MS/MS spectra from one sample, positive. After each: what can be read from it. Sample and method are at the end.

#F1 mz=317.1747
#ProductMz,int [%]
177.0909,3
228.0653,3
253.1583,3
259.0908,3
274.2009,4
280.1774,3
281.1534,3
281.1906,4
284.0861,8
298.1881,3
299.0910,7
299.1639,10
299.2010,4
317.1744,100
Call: Likely formula C19H24O4 ([M+H]+, ion C19H25O4+). RT 27.8 min.

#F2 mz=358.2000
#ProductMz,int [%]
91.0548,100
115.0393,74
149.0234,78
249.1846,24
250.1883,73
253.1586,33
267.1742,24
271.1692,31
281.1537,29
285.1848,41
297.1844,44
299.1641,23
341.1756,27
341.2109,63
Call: Likely formula C21H24O4 ([M+NH4]+, ion C21H28NO4+). A better scan would help confirm this. Confidence 0.87. RT 27.7 min.
Assigned peaks: m/z 91.0548 C7H7+; m/z 115.0393 C5H7O3+; m/z 149.0234 C8H5O3+; m/z 249.1846 C16H25O2+ (loss of C5H3NO2); m/z 253.1586 C18H21O+ (loss of C3H7NO3); m/z 267.1742 C19H23O+ (loss of C2H5NO3); m/z 271.1692 C18H23O2+ (loss of C3H5NO2); m/z 281.1537 C19H21O2+ (loss of C2H7NO2); m/z 285.1848 C19H25O2+ (loss of C2H3NO2); m/z 297.1844 C20H25O2+ (loss of CH3NO2); m/z 299.1641 C19H23O3+ (loss of C2H5NO); m/z 341.1756 C21H25O4+ (loss of NH3)

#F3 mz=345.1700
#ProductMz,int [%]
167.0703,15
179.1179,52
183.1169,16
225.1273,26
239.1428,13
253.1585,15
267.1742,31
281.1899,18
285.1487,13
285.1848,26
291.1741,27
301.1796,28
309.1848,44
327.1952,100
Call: Ion formula C20H25O5+; adduct and structure open. RT 27.6 min.

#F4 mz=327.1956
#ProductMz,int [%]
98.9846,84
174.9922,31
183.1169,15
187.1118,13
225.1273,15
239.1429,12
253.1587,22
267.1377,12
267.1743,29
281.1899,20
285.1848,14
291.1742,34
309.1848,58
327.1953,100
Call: Tentative composition C21H27O3+. Confidence 0.84. RT 27.8 min.
Assigned peaks: m/z 183.1169 C14H15+ (loss of C7H12O3); m/z 187.1118 C13H15O+ (loss of C8H12O2); m/z 225.1273 C16H17O+ (loss of C5H10O2); m/z 239.1429 C17H19O+ (loss of C4H8O2); m/z 253.1587 C18H21O+ (loss of C3H6O2); m/z 267.1377 C18H19O2+ (loss of C3H8O); m/z 267.1743 C19H23O+ (loss of C2H4O2); m/z 281.1899 C20H25O+ (loss of CH2O2); m/z 285.1848 C19H25O2+ (loss of C2H2O); m/z 291.1742 C21H23O+ (loss of 2 H2O); m/z 309.1848 C21H25O2+ (loss of H2O); m/z 327.1953 C21H27O3+ precursor

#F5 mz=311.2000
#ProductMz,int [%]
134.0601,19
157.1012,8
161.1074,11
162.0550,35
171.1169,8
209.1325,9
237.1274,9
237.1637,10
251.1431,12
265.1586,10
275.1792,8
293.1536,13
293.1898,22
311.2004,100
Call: Reads as calcium adduct ion (CaC15H31N2O2+). Confidence 0.52. RT 27.7 min.

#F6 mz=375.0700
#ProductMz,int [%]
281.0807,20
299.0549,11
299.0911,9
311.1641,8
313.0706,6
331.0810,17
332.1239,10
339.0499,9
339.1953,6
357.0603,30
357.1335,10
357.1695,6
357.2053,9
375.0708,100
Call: Mass differences fit H2O to 357.0603, 2 H2O to 339.0499, CO2 to 331.0810. Tentative formulas, best first: C18H15O9+ 0.90. If right, neutral C18H14O9, [M+H]+. Under C18H15O9+: main product ions: 357.0603 C18H13O8+, 339.0499 C18H11O7+, 331.0810 C17H15O7+, 313.0706 C17H13O6+, 299.0549 C16H11O6+. RT 27.8 min.

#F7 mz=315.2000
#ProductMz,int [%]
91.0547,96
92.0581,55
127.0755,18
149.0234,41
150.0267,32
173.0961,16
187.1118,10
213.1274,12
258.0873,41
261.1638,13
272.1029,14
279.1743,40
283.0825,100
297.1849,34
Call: Small ions: 91.0547 C7H7+. Often a marker: 91.0547 (benzyl or tropylium); isomers are possible. RT 27.9 min.

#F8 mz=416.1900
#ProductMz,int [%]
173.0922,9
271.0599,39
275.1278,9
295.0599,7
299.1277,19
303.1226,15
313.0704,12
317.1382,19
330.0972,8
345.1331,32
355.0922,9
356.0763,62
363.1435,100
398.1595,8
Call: Small ions: 173.0922 C7H13N2O3+. RT 27.6 min.

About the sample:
Sample origin: Aspergillus nidulans
MS platform: Q Exactive
Preparation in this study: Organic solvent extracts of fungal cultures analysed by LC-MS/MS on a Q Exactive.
Study design: Aspergillus nidulans wild type is compared with a strain in which the histone deacetylase RpdA is knocked down, to see how HDAC loss changes the secondary metabolome. Three biological replicates of each strain were extracted with organic solvent.
Extract: organic solvent extract
Strain: FGSC A4
Genotype: wild type
Study: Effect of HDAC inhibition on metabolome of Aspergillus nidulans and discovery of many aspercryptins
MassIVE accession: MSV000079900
